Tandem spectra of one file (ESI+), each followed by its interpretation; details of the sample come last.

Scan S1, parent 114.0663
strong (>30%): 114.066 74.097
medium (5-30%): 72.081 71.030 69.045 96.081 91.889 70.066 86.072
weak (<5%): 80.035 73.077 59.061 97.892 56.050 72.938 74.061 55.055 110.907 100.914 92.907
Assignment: Tentative composition C4H8N3O+. The call may need more than this one scan. Eluted at 403 s.

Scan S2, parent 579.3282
strong (>30%): 262.995 [C8H8O8P+] 180.989 [C4H6O6P+] 235.000 [C7H8O7P+]
medium (5-30%): 219.005 [C7H8O6P+] 244.984 152.995 [C3H6O5P+] 263.998 162.979 [C4H4O5P+] 319.057 237.051 91.887 449.193 [C20H34O9P+] 191.010 [C6H8O5P+] 145.004 [C5H6O3P+] 55.019 [C3H3O+] 538.417 293.115 [C12H22O6P+]
weak (<5%): 216.990 [C7H6O6P+] 263.899 375.120 226.951 158.964 188.994 [C6H6O5P+] 90.977 339.170 538.369 91.046 91.890 231.074 217.254 105.923 252.273 66.027
Assignment: Likely formula C28H51O10P ([M+H]+, ion C28H52O10P+). Eluted at 403 s.
Chance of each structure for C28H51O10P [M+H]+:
- CCCCOC(=O)CC(C(=O)OCCCC)P(=O)(OCCCC)C(CC(=O)OCCCC)C(=O)OCCCC (in silico): 18%
- none of these: 82%

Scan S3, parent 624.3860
strong (>30%): 262.995 [C8H8O8P+] 180.989 [C4H6O6P+] 235.000 [C7H8O7P+]
medium (5-30%): 237.052 [C8H14O6P+] 244.984 [C8H6O7P+] 319.057 [C12H16O8P+] 162.979 [C4H4O5P+] 219.005 [C7H8O6P+] 449.193 152.994 [C3H6O5P+] 293.115 [C12H22O6P+] 393.130 263.998 418.144 351.099 101.024 [C4H5O3+] 407.426 [C28H55O+] 90.977 491.242 427.997 80.948
weak (<5%): 146.893 134.984 [C3H4O4P+] 90.043 158.910 57.071 [C4H9+] 109.097 70.058
Assignment: Tentative composition C30H59NO10P+. Eluted at 403 s.

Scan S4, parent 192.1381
strong (>30%): 119.049 [C8H7O+ (C4H11N lost)] 192.138 [precursor]
medium (5-30%): 135.044 120.052 128.019 58.066 [C3H8N+] 110.009 100.076 [C5H10NO+ (C7H8 lost)] 172.971 96.055 89.865 85.919
weak (<5%): 74.933 58.912
Assignment: [M+H]+ of C12H17NO; probably DEET, CCN(CC)C(=O)c1cccc(C)c1 or a near isomer. Likely class: Benzene and substituted derivatives. Eluted at 404 s.
Chance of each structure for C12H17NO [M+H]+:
- DEET, CCN(CC)C(=O)c1cccc(C)c1: 44%
- N,N-diethyl-4-methylbenzamide, CCN(CC)C(=O)c1ccc(C)cc1: 4%
- none of these: 52%

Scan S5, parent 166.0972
strong (>30%): 124.087 [C6H10N3+ (C2H2O lost)] 166.097 [precursor]
medium (5-30%): 84.960 125.071 [C6H9N2O+ (C2H3N lost)] 83.061 [C4H7N2+ (C4H5NO lost)] 125.090 107.061 [C6H7N2+ (C2H5NO lost)] 148.087 [C8H10N3+ (H2O lost)] 59.061 [C2H7N2+]
weak (<5%): 149.071 [C8H9N2O+ (NH3 lost)] 102.971 120.081 123.091 139.123 91.888 125.083 103.040 149.090 140.925 149.082 158.020 139.895
Assignment: Likely formula C8H11N3O ([M+H]+, ion C8H12N3O+). Eluted at 404 s.
Chance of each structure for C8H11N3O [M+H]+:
- N-(2,4-diaminophenyl)acetamide, CC(=O)Nc1ccc(N)cc1N: 8%
- CC(=O)Nc1cnc(C)nc1C (in silico): 5%
- N-(2,5-dimethylpyrimidin-4-yl)acetamide, CC(=O)Nc1nc(C)ncc1C (in silico): 3%
- none of these: 84%

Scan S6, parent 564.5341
strong (>30%): 262.252 [C18H32N+] 263.256
medium (5-30%): 250.253 [C17H32N+] 280.263 82.066 [C5H8N+]
weak (<5%): 95.086 [C7H11+] 284.295 251.255 264.268 289.239 550.077 215.142 187.226 299.172 472.008 204.033 129.164 91.888 86.077 81.070 116.149 55.963 276.923 75.881 99.866 81.884
Assignment: Tentatively the lipid Cer 36:2;O2 (C36H69NO3, [M+H]+). Eluted at 407 s.

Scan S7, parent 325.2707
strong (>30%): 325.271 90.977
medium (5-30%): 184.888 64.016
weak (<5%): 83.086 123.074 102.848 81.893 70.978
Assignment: Tentative composition C18H38NaO3+. Another ion of the same compound would help confirm this. Eluted at 408 s.

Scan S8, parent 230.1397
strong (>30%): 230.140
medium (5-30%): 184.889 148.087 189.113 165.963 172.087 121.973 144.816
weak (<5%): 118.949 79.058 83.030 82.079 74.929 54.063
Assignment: Ion formula C12H16N5+; adduct and structure open. A better scan would help confirm this. Eluted at 408 s.

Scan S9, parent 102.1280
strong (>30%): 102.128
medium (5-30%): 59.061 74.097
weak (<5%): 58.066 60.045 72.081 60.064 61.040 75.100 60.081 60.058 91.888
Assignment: Ion formula C6H16N+; adduct and structure open. Eluted at 408 s.

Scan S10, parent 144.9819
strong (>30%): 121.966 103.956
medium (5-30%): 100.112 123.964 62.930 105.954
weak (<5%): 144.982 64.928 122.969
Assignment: Likely inorganic or metal-containing ion. Eluted at 409 s.

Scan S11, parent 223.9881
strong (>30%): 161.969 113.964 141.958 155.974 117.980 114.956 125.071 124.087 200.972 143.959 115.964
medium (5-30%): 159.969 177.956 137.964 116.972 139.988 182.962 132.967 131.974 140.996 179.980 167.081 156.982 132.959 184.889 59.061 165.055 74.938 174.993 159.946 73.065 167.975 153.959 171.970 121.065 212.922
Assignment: Likely inorganic or metal-containing ion. Eluted at 409 s.

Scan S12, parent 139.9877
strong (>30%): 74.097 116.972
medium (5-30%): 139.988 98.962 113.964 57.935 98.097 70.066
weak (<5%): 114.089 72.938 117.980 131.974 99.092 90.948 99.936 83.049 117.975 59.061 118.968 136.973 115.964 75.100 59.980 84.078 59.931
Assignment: Likely inorganic or metal-containing ion. Eluted at 410 s.

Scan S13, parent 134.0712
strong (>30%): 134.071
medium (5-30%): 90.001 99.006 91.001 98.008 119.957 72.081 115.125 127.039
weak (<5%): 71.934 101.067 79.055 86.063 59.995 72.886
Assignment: Tentative composition C7H8N3+. A better scan would help confirm this. Eluted at 410 s.

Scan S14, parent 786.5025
strong (>30%): 184.073 120.966 164.008 [C2H8NNaO4P+]
medium (5-30%): 86.097 [C5H12N+] 125.000 91.887 81.071 [C6H9+] 249.904 309.278 [C20H37O2+] 283.258 429.768
weak (<5%): 738.744 77.044 95.086 [C7H11+] 79.072
Assignment: Tentative composition C43H74NNaO8P+. Likely class: Glycerophospholipids. Eluted at 412 s.

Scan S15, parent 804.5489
strong (>30%): 184.073 146.982 [C2H5NaO4P+] 86.097 [C5H12N+]
medium (5-30%): 95.086 [C7H11+] 57.071 [C4H9+]
weak (<5%): 595.089 649.984 161.060 [C10H9O2+] 72.011 785.981 478.473 205.759 450.517 443.218 427.998 179.085 109.937 94.009
Assignment: Tentative composition C44H80NNaO8P+. Likely class: Glycerophospholipids. Eluted at 416 s.

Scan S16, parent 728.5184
strong (>30%): 146.982 [C2H5NaO4P+] 184.073
medium (5-30%): 86.097 [C5H12N+] 91.887 57.071 [C4H9+] 95.086 [C7H11+] 648.829 708.115 309.379 604.510 173.000 71.086 [C5H11+] 564.727 114.908 615.673 409.925 117.129 60.063 56.962
Assignment: Tentative composition C38H76NNaO8P+. Eluted at 417 s.

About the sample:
Source: Homo sapiens
Mass spectrometer: Q Exactive
Study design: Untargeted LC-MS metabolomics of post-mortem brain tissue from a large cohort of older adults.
Material: brain tissue
Title: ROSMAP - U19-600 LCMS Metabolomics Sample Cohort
Tags: brain
